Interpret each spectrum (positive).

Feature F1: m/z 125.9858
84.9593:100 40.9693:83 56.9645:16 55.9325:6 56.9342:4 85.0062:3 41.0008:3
Likely inorganic or metal-containing ion. Observed at 0.3 min.

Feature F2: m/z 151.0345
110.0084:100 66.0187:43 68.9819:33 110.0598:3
Best ion formula, uncertain: C3H7N2O5+. Another ion of the same compound would help confirm this. Observed at 0.4 min.
Peaks:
  110.0084: CH4NO5+ (C2H3N lost)

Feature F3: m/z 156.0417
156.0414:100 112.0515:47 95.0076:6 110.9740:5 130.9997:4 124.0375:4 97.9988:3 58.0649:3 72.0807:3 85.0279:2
The ion is C3H11NO4P+. A better scan would help confirm this. Observed at 0.5 min.
Peaks:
  156.0414: precursor
  58.0649: C3H8N+ (H3PO4 lost)

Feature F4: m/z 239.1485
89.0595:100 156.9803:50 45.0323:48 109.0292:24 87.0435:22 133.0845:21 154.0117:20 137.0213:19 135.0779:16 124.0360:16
C10H23O6+; most likely C10H22O6 as [M+H]+. No structure assigned. Observed at 0.7 min.
Structure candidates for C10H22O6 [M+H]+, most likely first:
  0.34 pentaethylene glycol, OCCOCCOCCOCCOCCO
  0.66 other
Peaks:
  133.0845: C6H13O3+
  109.0292: C6H5O2+
  89.0595: C4H9O2+
  87.0435: C4H7O2+
  45.0323: C2H5O+

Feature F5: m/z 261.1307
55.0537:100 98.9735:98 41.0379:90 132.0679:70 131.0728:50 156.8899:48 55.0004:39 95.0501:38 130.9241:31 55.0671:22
Best ion formula, uncertain: C10H22NaO6+. Another ion of the same compound would help confirm this. Some main peaks are unassigned, so the spectrum may be mixed. Observed at 0.7 min.

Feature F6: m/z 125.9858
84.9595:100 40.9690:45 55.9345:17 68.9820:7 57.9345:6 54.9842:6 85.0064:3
Likely inorganic or metal-containing ion. Observed at 1.0 min.

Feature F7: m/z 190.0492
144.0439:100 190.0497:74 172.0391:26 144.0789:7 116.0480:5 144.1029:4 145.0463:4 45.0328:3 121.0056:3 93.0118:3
C10H8NO3+; most likely C10H7NO3 as [M+H]+. No structure assigned. A better scan would help confirm this. Observed at 1.2 min.
Structure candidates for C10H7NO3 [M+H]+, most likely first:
  0.31 Kynurenic acid, O=C(O)c1cc(=O)c2ccccc2[nH]1
  0.69 other
Peaks:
  190.0497: precursor
  172.0391: C10H6NO2+ (H2O lost)
  144.0439: C9H6NO+ (CH2O2 lost)

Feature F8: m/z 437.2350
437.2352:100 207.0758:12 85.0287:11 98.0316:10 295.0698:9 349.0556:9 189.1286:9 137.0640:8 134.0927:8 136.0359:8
The ion is C18H38NaO10+. Another ion of the same compound would help confirm this. Observed at 1.3 min.

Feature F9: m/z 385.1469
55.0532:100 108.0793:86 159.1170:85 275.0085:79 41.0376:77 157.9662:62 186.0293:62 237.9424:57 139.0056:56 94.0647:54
The ion is C16H26NaO9+. Another ion of the same compound would help confirm this. Some main peaks are unassigned, so the spectrum may be mixed. Observed at 1.4 min.

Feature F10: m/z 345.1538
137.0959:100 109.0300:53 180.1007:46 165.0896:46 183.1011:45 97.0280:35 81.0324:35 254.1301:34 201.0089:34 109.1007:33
Best ion formula, uncertain: C16H25O8+. Observed at 1.4 min.

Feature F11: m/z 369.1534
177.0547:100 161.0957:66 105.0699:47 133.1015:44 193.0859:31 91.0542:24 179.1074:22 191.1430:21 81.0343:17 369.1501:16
C18H25O8+; most likely C18H24O8 as [M+H]+. No structure assigned. Observed at 1.4 min.
Peaks:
  369.1501: precursor
  193.0859: C11H13O3+
  191.1430: C13H19O+
  179.1074: C11H15O2+
  177.0547: C10H9O3+
  161.0957: C11H13O+
  133.1015: C10H13+
  105.0699: C8H9+
  91.0542: C7H7+
  81.0343: C5H5O+

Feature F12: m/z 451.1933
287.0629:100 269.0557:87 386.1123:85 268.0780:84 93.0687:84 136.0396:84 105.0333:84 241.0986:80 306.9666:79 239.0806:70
No confident match or formula. Observed at 1.4 min.

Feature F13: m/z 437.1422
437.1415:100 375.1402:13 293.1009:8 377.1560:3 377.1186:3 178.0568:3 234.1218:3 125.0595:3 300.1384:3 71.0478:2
Best ion formula, uncertain: C19H26NaO10+. Observed at 1.4 min.
Peaks:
  437.1415: precursor
  377.1186: C17H22NaO8+ (C2H4O2 lost)
  375.1402: C18H24NaO7+ (CH2O3 lost)
  125.0595: C7H9O2+

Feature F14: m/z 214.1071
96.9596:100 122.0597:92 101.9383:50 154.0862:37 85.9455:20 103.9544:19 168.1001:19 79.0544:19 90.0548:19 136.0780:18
Best ion formula, uncertain: C10H16NO4+. Some main peaks are unassigned, so the spectrum may be mixed. Observed at 1.4 min.

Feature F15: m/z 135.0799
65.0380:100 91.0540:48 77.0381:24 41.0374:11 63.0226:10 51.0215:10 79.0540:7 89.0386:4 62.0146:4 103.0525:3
Best ion formula, uncertain: C9H11O+. Observed at 1.5 min.
Peaks:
  91.0540: C7H7+ (C2H4O lost)
  79.0540: C6H7+ (C3H4O lost)
  77.0381: C6H5+ (C3H6O lost)
  65.0380: C5H5+ (C4H6O lost)
  63.0226: C5H3+ (C4H8O lost)
  41.0374: C3H5+ (C6H6O lost)

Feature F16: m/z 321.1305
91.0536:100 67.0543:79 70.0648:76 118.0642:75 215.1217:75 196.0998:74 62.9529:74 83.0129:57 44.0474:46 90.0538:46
By mass alone: 91.0536 C7H7+, 90.0538 C3H8NO2+, 83.0129 C4H3O2+, 70.0648 C4H8N+, 67.0543 C5H7+. Ranked ion formulas (unconfirmed): C13H25N2O3S2+ (score 0.09, explains 71%). Observed at 1.5 min.

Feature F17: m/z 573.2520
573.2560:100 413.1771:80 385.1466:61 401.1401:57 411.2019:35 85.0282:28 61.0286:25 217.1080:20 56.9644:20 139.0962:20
By mass alone: 85.0282 C4H5O2+, 61.0286 C2H5O2+. Observed at 1.6 min.

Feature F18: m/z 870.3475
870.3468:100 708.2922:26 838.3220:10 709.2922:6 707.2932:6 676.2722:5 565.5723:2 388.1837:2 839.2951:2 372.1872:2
C42H53N4O16+; most likely C42H52N4O16 as [M+H]+. No structure assigned. The selected precursor is its M+1 isotope peak. Observed at 1.6 min.

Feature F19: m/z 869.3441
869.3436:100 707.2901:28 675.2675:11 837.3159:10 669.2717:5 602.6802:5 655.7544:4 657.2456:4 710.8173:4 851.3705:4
C42H53N4O16+; most likely C42H52N4O16 as [M+H]+. No structure assigned. Likely class: Tetrapyrroles and derivatives. A better scan would help confirm this. Observed at 1.6 min.
Peaks:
  869.3436: precursor
  837.3159: C41H49N4O15+ (CH4O lost)

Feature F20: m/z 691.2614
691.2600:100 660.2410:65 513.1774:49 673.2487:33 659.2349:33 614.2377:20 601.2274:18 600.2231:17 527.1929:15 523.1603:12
Losses from the precursor: H2O to 673.2487, CH4O to 659.2349. Ranked ion formulas (unconfirmed): C38H40N2NaO9+ (score 0.53, explains 100%); C35H39N4O11+ (score 0.19, explains 100%). If right, neutral C38H40N2O9, [M+Na]+. If C38H40N2NaO9+: fragments: 673.2487 C38H38N2NaO8+, 659.2349 C37H36N2NaO8+, 601.2274 C35H34N2NaO6+, 527.1929 C32H28N2NaO4+, 513.1774 C31H26N2NaO4+. Observed at 1.6 min.

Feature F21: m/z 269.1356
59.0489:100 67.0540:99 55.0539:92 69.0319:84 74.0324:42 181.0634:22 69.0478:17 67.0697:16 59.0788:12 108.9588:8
By mass alone: 67.0540 C5H7+, 59.0489 C3H7O+, 55.0539 C4H7+. Observed at 1.6 min.

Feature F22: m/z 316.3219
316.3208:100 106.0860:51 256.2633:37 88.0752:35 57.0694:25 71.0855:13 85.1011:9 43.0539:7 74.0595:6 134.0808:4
C19H42NO2+; most likely C19H41NO2 as [M+H]+. No structure assigned. Likely class: Organonitrogen compounds. Observed at 1.7 min.
Structure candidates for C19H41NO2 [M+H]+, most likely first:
  0.30 2-[2-hydroxyethyl(pentadecyl)amino]ethanol, CCCCCCCCCCCCCCCN(CCO)CCO
  0.70 other
Peaks:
  316.3208: precursor
  256.2633: C16H34NO+ (C3H8O lost)
  106.0860: C4H12NO2+
  88.0752: C4H10NO+
  85.1011: C6H13+
  74.0595: C3H8NO+
  71.0855: C5H11+
  57.0694: C4H9+
  43.0539: C3H7+

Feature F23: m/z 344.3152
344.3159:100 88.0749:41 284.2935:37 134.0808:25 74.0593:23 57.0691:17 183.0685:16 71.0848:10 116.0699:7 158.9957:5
C20H42NO3+; most likely C20H41NO3 as [M+H]+. No structure assigned. Observed at 1.8 min.
Peaks:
  344.3159: precursor
  284.2935: C18H38NO+ (C2H4O2 lost)
  134.0808: C5H12NO3+
  116.0699: C5H10NO2+
  88.0749: C4H10NO+
  74.0593: C3H8NO+
  71.0848: C5H11+
  57.0691: C4H9+

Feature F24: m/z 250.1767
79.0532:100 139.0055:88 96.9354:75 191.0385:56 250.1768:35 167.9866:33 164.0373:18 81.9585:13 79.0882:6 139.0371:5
The ion is C13H25NNaO2+. Another ion of the same compound would help confirm this. Some main peaks are unassigned, so the spectrum may be mixed. Observed at 1.9 min.

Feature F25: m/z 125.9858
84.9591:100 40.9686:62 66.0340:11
Likely inorganic or metal-containing ion. Observed at 1.9 min.

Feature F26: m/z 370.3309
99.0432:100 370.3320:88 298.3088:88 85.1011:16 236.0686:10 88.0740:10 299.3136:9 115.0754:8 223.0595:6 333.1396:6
Best ion formula, uncertain: C22H44NO3+. Observed at 1.9 min.
Peaks:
  370.3320: precursor
  298.3088: C19H40NO+ (C3H4O2 lost)
  115.0754: C6H11O2+
  99.0432: C5H7O2+
  85.1011: C6H13+

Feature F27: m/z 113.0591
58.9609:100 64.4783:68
Best ion formula, uncertain: C6H9O2+. A better scan would help confirm this. Some main peaks are unassigned, so the spectrum may be mixed. Observed at 2.0 min.

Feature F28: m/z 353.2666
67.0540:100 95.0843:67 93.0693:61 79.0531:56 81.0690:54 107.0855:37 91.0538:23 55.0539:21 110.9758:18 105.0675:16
Likely the lipid MG 18:3 (C21H36O4, [M+H]+). Observed at 2.0 min.
Peaks:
  107.0855: C8H11+
  95.0843: C7H11+
  93.0693: C7H9+
  91.0538: C7H7+
  81.0690: C6H9+
  79.0531: C6H7+
  67.0540: C5H7+
  55.0539: C4H7+

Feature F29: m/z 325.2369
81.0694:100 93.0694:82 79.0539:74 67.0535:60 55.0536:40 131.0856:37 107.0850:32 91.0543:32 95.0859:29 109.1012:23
C19H33O4+; most likely C19H32O4 as [M+H]+. No structure assigned. Observed at 2.0 min.
Peaks:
  131.0856: C10H11+
  109.1012: C8H13+
  107.0850: C8H11+
  95.0859: C7H11+
  93.0694: C7H9+
  91.0543: C7H7+
  81.0694: C6H9+
  79.0539: C6H7+
  67.0535: C5H7+
  55.0536: C4H7+

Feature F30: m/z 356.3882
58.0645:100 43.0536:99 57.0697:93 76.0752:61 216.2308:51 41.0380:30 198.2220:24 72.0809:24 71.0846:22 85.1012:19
C23H50NO+; most likely C23H50NO as [M]+. No structure assigned. Likely class: Organonitrogen compounds. Observed at 2.1 min.
Structure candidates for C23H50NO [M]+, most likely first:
  0.38 didecyl-(2-hydroxyethyl)-methylazanium, CCCCCCCCCC[N+](C)(CCO)CCCCCCCCCC
  0.62 other
Peaks:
  216.2308: C13H30NO+
  198.2220: C13H28N+
  85.1012: C6H13+
  76.0752: C3H10NO+
  72.0809: C4H10N+
  71.0846: C5H11+
  58.0645: C3H8N+
  57.0697: C4H9+
  43.0536: C3H7+
  41.0380: C3H5+

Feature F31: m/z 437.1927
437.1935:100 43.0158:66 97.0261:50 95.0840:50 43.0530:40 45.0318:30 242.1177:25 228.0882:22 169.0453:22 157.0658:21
Best ion formula, uncertain: C24H30NaO6+. A better scan would help confirm this. Observed at 2.1 min.

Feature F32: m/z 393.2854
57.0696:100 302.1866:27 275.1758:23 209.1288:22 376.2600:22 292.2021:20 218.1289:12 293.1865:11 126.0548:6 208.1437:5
Likely CC(C)(C)C(=O)Nc1cc(NC(=O)C(C)(C)C)cc(NC(=O)C(C)(C)C)c1 (C21H33N3O3, [M+NH4]+). Observed at 2.3 min.
Structure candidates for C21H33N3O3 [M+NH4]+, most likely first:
  0.71 CC(C)(C)C(=O)Nc1cc(NC(=O)C(C)(C)C)cc(NC(=O)C(C)(C)C)c1
  0.04 CC(C)(C)C(=O)Nc1cccc(NC(=O)C(C)(C)C)c1NC(=O)C(C)(C)C
  0.25 other
Peaks:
  376.2600: C21H34N3O3+ (NH3 lost)
  302.1866: C19H26O3+•
  293.1865: C16H25N2O3+
  292.2021: C16H26N3O2+ (*Nc1cc(NC(=O)C(C)(C)C)cc(NC(=O)C(C)(C)C)c1)
  275.1758: C16H23N2O2+ (*c1cc(NC(=O)C(C)(C)C)cc(NC(=O)C(C)(C)C)c1)
  218.1289: C12H16N3O+
  209.1288: C11H17N2O2+
  208.1437: C11H18N3O+
  126.0548: C6H8NO2+
  57.0696: C4H9+ (*C(C)(C)C)

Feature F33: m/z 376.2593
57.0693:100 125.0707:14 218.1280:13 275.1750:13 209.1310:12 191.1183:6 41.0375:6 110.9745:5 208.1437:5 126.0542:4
C21H34N3O3+; most likely C21H33N3O3 as [M+H]+. No structure assigned. Observed at 2.3 min.
Structure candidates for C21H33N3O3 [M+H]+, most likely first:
  0.27 CC(C)(C)C(=O)Nc1cc(NC(=O)C(C)(C)C)cc(NC(=O)C(C)(C)C)c1
  0.73 other
Peaks:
  275.1750: C16H23N2O2+
  218.1280: C12H16N3O+
  208.1437: C11H18N3O+
  191.1183: C11H15N2O+
  126.0542: C6H8NO2+
  125.0707: C6H9N2O+
  57.0693: C4H9+
  41.0375: C3H5+

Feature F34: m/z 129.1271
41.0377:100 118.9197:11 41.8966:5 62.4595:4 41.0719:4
C8H17O+; most likely C8H16O as [M+H]+. No structure assigned. A better scan would help confirm this. Observed at 2.4 min.
Structure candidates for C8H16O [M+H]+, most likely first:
  0.30 octan-3-one, CCCCCC(=O)CC
  0.10 1-Octen-3-ol, C=CC(O)CCCCC
  0.08 2-Octanone, CCCCCCC(C)=O
  0.52 other
Peaks:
  41.0377: C3H5+ (C5H12O lost)

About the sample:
Source: Thapsia garganica
Preparation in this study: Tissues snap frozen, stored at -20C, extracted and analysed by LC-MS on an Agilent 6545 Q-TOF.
Dataset: Thapsia Chemical Defense
